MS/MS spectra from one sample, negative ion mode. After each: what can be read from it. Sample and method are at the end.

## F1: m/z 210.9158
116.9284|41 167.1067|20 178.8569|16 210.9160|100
Reads as inorganic or metal-containing ion. Estimated probability 0.80. Retention 597 s. CE 21.5.

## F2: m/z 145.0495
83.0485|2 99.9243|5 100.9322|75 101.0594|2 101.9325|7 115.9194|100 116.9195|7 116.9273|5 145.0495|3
Reads as inorganic or metal-containing ion. Estimated probability 0.80. The spectrum may be mixed. Retention 598 s. CE 21.5.

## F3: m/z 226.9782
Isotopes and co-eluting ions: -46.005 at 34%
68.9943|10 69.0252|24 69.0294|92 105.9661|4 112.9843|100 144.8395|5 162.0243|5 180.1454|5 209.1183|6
Reads as inorganic or metal-containing ion. This scan alone may not settle the call. Estimated probability 0.78. Retention 598 s. CE 21.5.

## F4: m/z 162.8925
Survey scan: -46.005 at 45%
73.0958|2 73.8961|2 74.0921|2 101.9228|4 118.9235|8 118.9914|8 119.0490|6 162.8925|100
Reads as inorganic or metal-containing ion. This scan alone may not settle the call. Estimated probability 0.78. Retention 599 s. CE 21.5.

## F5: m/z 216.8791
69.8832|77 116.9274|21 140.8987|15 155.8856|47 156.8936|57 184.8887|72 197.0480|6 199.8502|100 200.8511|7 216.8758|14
Reads as inorganic or metal-containing ion. Estimated probability 0.80. The spectrum may be mixed. Retention 599 s. CE 21.5.

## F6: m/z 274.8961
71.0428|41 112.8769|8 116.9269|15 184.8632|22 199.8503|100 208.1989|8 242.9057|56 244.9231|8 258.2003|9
Reads as inorganic or metal-containing ion. Estimated probability 0.80. Retention 599 s. CE 21.5.

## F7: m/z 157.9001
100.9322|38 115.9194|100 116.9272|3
Reads as inorganic or metal-containing ion. Estimated probability 0.80. Retention 599 s. CE 21.5.

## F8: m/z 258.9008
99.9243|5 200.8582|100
Reads as inorganic or metal-containing ion. This scan alone may not settle the call. Estimated probability 0.78. Retention 599 s. CE 21.5.

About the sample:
Sample origin: Solanum lycopersicum
Mass spectrometer: Thermo Q Exactive Plus Orbitrap
Preparation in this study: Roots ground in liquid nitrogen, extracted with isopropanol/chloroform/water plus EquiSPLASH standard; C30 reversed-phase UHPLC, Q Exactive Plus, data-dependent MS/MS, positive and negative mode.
This injection: treatment: hypoxia (48 h waterlogging); extract: isopropanol/chloroform/methanol lipid extraction; strain: Moneymaker; method: C30 reversed phase, negative mode; material: roots
Project: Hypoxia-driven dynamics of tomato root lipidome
